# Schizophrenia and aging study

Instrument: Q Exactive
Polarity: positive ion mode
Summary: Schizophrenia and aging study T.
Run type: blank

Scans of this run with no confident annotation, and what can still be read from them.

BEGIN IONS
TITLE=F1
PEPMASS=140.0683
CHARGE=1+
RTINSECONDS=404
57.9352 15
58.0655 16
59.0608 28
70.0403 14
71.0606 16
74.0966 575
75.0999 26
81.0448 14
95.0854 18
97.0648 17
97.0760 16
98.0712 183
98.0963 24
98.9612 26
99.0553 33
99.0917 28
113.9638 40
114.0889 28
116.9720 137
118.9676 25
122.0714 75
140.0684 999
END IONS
Small ions: 99.0553 C4H7N2O+, 98.0712 C4H8N3+.

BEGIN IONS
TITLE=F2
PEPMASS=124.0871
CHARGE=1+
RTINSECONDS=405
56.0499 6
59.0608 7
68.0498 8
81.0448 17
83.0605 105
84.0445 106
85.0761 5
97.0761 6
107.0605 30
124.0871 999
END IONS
Composition C6H10N3+; not identified further.
Peaks:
124.0871 = precursor
107.0605 = C6H7N2+ (loss of NH3)
97.0761 = C5H9N2+ (loss of HCN)
85.0761 = C4H9N2+ (loss of C2HN)
83.0605 = C4H7N2+ (loss of C2H3N)
81.0448 = C4H5N2+ (loss of C2H5N)
68.0498 = C4H6N+ (loss of C2H4N2)
59.0608 = C2H7N2+ (loss of C4H3N)
56.0499 = C3H6N+ (loss of C3H4N2)

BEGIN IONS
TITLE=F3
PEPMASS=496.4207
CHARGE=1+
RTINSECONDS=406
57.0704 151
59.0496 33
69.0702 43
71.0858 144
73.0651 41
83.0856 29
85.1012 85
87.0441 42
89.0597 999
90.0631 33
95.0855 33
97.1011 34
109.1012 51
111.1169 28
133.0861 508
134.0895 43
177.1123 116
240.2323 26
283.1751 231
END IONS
[M+NH4]+ of C26H54O7; a weak lead is 3,6,9,12,15,18-Hexaoxadotriacontan-1-ol, CCCCCCCCCCCCCCOCCOCCOCCOCCOCCOCCO or something close to it. Likely class: Organooxygen compounds.
Candidates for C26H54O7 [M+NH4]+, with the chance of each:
3,6,9,12,15,18-Hexaoxadotriacontan-1-ol, CCCCCCCCCCCCCCOCCOCCOCCOCCOCCOCCO: 57%
other: 43%
Peaks:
283.1751 = C12H27O7+
109.1012 = C8H13+
87.0441 = C4H7O2+
85.1012 = C6H13+
73.0651 = C4H9O+
71.0858 = C5H11+
69.0702 = C5H9+
57.0704 = C4H9+

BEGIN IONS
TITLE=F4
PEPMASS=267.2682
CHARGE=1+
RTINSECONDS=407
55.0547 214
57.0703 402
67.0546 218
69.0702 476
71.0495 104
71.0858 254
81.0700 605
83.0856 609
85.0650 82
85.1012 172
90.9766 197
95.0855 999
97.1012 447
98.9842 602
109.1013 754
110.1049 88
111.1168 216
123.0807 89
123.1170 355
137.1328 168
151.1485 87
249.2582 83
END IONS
A weak lead: FOH 18:2, C18H34O, [M+H]+.
Peaks:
249.2582 = C18H33+ (loss of H2O)
151.1485 = C11H19+
137.1328 = C10H17+
111.1168 = C8H15+
109.1013 = C8H13+
97.1012 = C7H13+
95.0855 = C7H11+
85.1012 = C6H13+
85.0650 = C5H9O+
83.0856 = C6H11+
81.0700 = C6H9+
71.0858 = C5H11+
71.0495 = C4H7O+
69.0702 = C5H9+
67.0546 = C5H7+
57.0703 = C4H9+
55.0547 = C4H7+

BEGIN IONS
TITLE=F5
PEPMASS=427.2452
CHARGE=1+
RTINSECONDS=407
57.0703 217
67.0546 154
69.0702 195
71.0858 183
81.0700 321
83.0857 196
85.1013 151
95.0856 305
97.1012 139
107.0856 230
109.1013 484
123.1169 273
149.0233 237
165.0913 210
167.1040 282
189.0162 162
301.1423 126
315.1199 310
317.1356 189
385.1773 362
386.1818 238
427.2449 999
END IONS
Ion formula probably C24H36NaO5+.
Peaks:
427.2449 = precursor
317.1356 = C16H22NaO5+
315.1199 = C16H20NaO5+
189.0162 = C8H6NaO4+
167.1040 = C8H16NaO2+
165.0913 = C10H13O2+
149.0233 = C8H5O3+
109.1013 = C8H13+
107.0856 = C8H11+
97.1012 = C7H13+
95.0856 = C7H11+
85.1013 = C6H13+
83.0857 = C6H11+
81.0700 = C6H9+
71.0858 = C5H11+
69.0702 = C5H9+
67.0546 = C5H7+
57.0703 = C4H9+

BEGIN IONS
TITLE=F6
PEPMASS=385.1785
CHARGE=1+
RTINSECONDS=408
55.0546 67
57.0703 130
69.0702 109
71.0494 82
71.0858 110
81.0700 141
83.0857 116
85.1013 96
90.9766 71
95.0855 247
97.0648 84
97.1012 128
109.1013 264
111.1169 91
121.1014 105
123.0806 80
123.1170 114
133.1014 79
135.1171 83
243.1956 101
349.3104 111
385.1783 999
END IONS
Ion formula probably C21H30KO4+.
Peaks:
385.1783 = precursor
243.1956 = C14H27O3+
135.1171 = C10H15+
133.1014 = C10H13+
111.1169 = C8H15+
109.1013 = C8H13+
97.1012 = C7H13+
97.0648 = C6H9O+
95.0855 = C7H11+
85.1013 = C6H13+
83.0857 = C6H11+
81.0700 = C6H9+
71.0858 = C5H11+
71.0494 = C4H7O+
69.0702 = C5H9+
57.0703 = C4H9+
55.0546 = C4H7+

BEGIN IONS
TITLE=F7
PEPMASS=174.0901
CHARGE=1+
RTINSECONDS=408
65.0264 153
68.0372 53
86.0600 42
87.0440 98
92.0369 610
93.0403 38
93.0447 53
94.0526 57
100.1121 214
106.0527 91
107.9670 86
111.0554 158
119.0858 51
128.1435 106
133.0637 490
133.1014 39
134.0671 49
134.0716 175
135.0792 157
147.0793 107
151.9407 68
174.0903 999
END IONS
Precursor loses HCN to 147.0793. Small ions: 134.0716 C7H8N3+, 119.0858 C9H11+, 100.1121 C6H14N+, 86.0600 C4H8NO+.

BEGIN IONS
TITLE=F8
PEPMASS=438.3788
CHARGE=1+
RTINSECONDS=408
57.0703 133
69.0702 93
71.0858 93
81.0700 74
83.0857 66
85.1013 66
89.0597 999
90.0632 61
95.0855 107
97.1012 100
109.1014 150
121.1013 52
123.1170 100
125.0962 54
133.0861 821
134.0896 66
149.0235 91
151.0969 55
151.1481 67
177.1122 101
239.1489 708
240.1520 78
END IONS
Likely formula C23H48O6 ([M+NH4]+, ion C23H52NO6+). Likely class: Organooxygen compounds.
Candidates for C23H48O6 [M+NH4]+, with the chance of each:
2-[2-[2-[2-(2-tridecoxyethoxy)ethoxy]ethoxy]ethoxy]ethanol, CCCCCCCCCCCCCOCCOCCOCCOCCOCCO: 30%
other: 70%
Peaks:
239.1489 = C10H23O6+
151.1481 = C11H19+
151.0969 = C6H15O4+
125.0962 = C8H13O+
109.1014 = C8H13+
97.1012 = C7H13+
95.0855 = C7H11+
85.1013 = C6H13+
83.0857 = C6H11+
81.0700 = C6H9+
71.0858 = C5H11+
69.0702 = C5H9+
57.0703 = C4H9+

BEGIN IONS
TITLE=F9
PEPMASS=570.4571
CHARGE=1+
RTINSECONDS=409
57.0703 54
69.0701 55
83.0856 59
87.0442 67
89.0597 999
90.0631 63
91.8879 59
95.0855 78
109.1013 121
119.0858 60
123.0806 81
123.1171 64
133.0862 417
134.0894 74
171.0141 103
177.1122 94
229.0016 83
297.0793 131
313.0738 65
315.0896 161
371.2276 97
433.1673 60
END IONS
Ion formula probably C29H64NO9+.
Peaks:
371.2276 = C16H35O9+
177.1122 = C8H17O4+
171.0141 = C3H7O8+
133.0862 = C6H13O3+
119.0858 = C9H11+
109.1013 = C8H13+
95.0855 = C7H11+
89.0597 = C4H9O2+
87.0442 = C4H7O2+
83.0856 = C6H11+
69.0701 = C5H9+
57.0703 = C4H9+

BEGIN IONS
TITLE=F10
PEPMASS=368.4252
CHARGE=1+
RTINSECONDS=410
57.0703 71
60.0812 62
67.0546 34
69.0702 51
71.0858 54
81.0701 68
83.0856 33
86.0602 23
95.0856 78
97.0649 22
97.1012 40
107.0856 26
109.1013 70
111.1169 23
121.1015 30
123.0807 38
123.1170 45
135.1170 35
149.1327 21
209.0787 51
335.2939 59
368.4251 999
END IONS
Ion formula probably C25H54N+. This scan alone may not settle the call.

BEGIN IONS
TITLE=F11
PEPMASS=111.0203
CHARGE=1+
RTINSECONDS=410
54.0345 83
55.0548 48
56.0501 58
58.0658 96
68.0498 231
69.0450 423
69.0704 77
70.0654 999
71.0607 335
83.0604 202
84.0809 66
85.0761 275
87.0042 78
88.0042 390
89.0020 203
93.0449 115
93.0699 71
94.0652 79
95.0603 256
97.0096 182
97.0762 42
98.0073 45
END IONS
No confident match or formula.

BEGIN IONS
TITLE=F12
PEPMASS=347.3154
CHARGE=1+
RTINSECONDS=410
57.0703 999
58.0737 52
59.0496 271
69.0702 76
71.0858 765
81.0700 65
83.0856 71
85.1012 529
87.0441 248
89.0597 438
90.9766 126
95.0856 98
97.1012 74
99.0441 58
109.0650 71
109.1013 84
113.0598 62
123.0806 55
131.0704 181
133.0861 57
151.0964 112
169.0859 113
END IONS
[M+H]+ of C20H42O4; a weak lead is 2-[2-(2-tetradecoxyethoxy)ethoxy]ethanol, CCCCCCCCCCCCCCOCCOCCOCCO or something close to it.
Candidates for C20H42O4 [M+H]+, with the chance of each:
2-[2-(2-tetradecoxyethoxy)ethoxy]ethanol, CCCCCCCCCCCCCCOCCOCCOCCO: 52%
CC(C)CCCCCCCCCCCOCCOCCOCCO (in silico): 3%
other: 45%
Peaks:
151.0964 = C6H15O4+
131.0704 = C6H11O3+
113.0598 = C6H9O2+
109.1013 = C8H13+
109.0650 = C7H9O+
99.0441 = C5H7O2+
97.1012 = C7H13+
95.0856 = C7H11+
87.0441 = C4H7O2+
85.1012 = C6H13+
83.0856 = C6H11+
81.0700 = C6H9+
71.0858 = C5H11+
69.0702 = C5H9+
59.0496 = C3H7O+
57.0703 = C4H9+

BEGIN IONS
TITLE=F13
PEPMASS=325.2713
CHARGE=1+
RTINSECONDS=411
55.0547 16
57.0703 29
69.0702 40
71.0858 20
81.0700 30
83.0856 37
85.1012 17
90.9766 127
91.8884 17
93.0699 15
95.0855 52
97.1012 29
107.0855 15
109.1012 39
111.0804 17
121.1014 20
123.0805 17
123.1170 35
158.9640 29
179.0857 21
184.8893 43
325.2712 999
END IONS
Likely formula C18H38O3 ([M+Na]+, ion C18H38NaO3+). This ion alone may not settle the call.
Peaks:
325.2712 = precursor
111.0804 = C7H11O+
109.1012 = C8H13+
107.0855 = C8H11+
97.1012 = C7H13+
95.0855 = C7H11+
93.0699 = C7H9+
85.1012 = C6H13+
83.0856 = C6H11+
81.0700 = C6H9+
71.0858 = C5H11+
69.0702 = C5H9+
57.0703 = C4H9+
55.0547 = C4H7+

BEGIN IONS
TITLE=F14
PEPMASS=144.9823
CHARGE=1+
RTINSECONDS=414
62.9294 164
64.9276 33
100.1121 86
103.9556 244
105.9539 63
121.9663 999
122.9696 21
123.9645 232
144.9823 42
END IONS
Likely inorganic or metal-containing ion.

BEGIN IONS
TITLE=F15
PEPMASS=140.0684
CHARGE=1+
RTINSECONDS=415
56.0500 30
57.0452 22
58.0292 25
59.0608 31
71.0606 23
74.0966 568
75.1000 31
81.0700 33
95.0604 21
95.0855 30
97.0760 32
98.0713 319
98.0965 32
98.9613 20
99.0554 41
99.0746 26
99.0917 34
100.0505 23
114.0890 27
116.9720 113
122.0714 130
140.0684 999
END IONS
Small ions: 99.0554 C4H7N2O+, 98.0713 C4H8N3+, 59.0608 C2H7N2+, 56.0500 C3H6N+.

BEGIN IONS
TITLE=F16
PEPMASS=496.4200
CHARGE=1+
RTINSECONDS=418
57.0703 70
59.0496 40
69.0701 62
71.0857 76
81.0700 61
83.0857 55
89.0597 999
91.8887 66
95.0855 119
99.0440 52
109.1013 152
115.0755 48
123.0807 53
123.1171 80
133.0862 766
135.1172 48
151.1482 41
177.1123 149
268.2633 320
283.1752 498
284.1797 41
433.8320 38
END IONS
Ion formula probably C26H58NO7+.
Peaks:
283.1752 = C12H27O7+
268.2633 = C17H34NO+
151.1482 = C11H19+
135.1172 = C10H15+
115.0755 = C6H11O2+
109.1013 = C8H13+
99.0440 = C5H7O2+
95.0855 = C7H11+
83.0857 = C6H11+
81.0700 = C6H9+
71.0857 = C5H11+
69.0701 = C5H9+
57.0703 = C4H9+

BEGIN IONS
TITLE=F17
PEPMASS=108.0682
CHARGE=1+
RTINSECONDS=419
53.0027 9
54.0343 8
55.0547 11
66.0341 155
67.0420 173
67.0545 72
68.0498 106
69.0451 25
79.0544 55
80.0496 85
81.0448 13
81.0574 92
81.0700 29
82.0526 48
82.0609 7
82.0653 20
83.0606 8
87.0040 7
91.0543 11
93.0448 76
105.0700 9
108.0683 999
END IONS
Precursor loses HCN to 81.0574. Small ions: 93.0448 C5H5N2+, 81.0448 C4H5N2+, 80.0496 C5H6N+, 79.0544 C6H7+, 69.0451 C3H5N2+, 68.0498 C4H6N+, 67.0545 C5H7+, 66.0341 C4H4N+, 55.0547 C4H7+.

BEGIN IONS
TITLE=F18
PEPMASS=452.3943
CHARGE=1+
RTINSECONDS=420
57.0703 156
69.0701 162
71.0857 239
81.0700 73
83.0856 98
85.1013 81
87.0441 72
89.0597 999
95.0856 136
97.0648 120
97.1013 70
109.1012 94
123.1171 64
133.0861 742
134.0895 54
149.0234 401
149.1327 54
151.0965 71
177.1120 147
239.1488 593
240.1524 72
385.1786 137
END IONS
[M+NH4]+ of C24H50O6; a weak lead is CCCCCCCCCCCCCCOCCOCCOCCOCCOCCO or something close to it. Likely class: Organooxygen compounds.
Candidates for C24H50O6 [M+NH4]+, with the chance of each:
CCCCCCCCCCCCCCOCCOCCOCCOCCOCCO: 32%
other: 68%
Peaks:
239.1488 = C10H23O6+
151.0965 = C6H15O4+
149.1327 = C11H17+
109.1012 = C8H13+
97.1013 = C7H13+
97.0648 = C6H9O+
95.0856 = C7H11+
87.0441 = C4H7O2+
85.1013 = C6H13+
83.0856 = C6H11+
81.0700 = C6H9+
71.0857 = C5H11+
69.0701 = C5H9+
57.0703 = C4H9+

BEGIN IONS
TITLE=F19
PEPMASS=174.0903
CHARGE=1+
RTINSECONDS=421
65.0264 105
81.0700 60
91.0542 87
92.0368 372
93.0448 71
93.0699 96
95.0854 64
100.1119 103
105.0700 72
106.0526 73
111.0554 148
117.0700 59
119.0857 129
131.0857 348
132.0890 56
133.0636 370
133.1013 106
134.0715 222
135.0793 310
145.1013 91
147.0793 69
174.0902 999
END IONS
Precursor loses HCN to 147.0793, HNCO to 131.0857. Small ions: 134.0715 C7H8N3+, 131.0857 C10H11+, 119.0857 C9H11+, 117.0700 C9H9+, 105.0700 C8H9+, 100.1119 C6H14N+, 95.0854 C7H11+, 93.0699 C7H9+, 91.0542 C7H7+, 81.0700 C6H9+. Often a marker: 91.0542 (benzyl or tropylium); isomers are possible.

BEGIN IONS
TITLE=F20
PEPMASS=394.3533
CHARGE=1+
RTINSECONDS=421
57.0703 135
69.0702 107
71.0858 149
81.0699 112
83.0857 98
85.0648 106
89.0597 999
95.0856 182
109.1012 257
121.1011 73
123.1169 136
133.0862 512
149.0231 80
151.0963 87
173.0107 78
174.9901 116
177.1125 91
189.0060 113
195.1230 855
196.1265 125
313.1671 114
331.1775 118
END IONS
[M+NH4]+ of C21H44O5; a weak lead is 2-[2-[2-(2-tridecoxyethoxy)ethoxy]ethoxy]ethanol, CCCCCCCCCCCCCOCCOCCOCCOCCO or something close to it. Likely class: Organooxygen compounds. This scan alone may not settle the call.
Candidates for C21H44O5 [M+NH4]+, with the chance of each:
2-[2-[2-(2-tridecoxyethoxy)ethoxy]ethoxy]ethanol, CCCCCCCCCCCCCOCCOCCOCCOCCO: 55%
other: 45%
Peaks:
195.1230 = C8H19O5+
151.0963 = C6H15O4+
109.1012 = C8H13+
95.0856 = C7H11+
85.0648 = C5H9O+
83.0857 = C6H11+
81.0699 = C6H9+
71.0858 = C5H11+
69.0702 = C5H9+
57.0703 = C4H9+

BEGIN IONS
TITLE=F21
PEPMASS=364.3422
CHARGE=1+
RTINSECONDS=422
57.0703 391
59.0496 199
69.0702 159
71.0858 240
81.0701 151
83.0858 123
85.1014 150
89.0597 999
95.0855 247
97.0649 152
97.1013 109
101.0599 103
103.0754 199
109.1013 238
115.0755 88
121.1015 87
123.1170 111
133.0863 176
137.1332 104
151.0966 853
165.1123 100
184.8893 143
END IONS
Ion formula probably C20H46NO4+.
Candidates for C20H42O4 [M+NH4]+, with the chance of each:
2-[2-(2-tetradecoxyethoxy)ethoxy]ethanol, CCCCCCCCCCCCCCOCCOCCOCCO: 44%
2-[2-(2-tetradecan-2-yloxyethoxy)ethoxy]ethanol, CCCCCCCCCCCCC(C)OCCOCCOCCO: 6%
other: 50%
Peaks:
165.1123 = C7H17O4+
151.0966 = C6H15O4+
137.1332 = C10H17+
115.0755 = C6H11O2+
109.1013 = C8H13+
103.0754 = C5H11O2+
101.0599 = C5H9O2+
97.1013 = C7H13+
97.0649 = C6H9O+
95.0855 = C7H11+
85.1014 = C6H13+
83.0858 = C6H11+
81.0701 = C6H9+
71.0858 = C5H11+
69.0702 = C5H9+
59.0496 = C3H7O+
57.0703 = C4H9+

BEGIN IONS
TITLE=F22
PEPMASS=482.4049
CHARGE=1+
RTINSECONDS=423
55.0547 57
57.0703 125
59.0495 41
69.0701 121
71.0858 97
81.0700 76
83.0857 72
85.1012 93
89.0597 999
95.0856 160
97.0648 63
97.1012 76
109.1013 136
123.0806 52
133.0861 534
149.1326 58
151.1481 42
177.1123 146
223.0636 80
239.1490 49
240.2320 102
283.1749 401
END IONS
Likely formula C25H52O7 ([M+NH4]+, ion C25H56NO7+).
Candidates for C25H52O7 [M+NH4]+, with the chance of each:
CCCCCCCCCCCCCOCCOCCOCCOCCOCCOCCO: 13%
CCCCCCCCCCCC(C)OCCOCCOCCOCCOCCOCCO (in silico): 7%
other: 80%
Peaks:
283.1749 = C12H27O7+
240.2320 = C15H30NO+
239.1490 = C10H23O6+
151.1481 = C11H19+
149.1326 = C11H17+
109.1013 = C8H13+
97.1012 = C7H13+
97.0648 = C6H9O+
95.0856 = C7H11+
85.1012 = C6H13+
83.0857 = C6H11+
81.0700 = C6H9+
71.0858 = C5H11+
69.0701 = C5H9+
59.0495 = C3H7O+
57.0703 = C4H9+
55.0547 = C4H7+
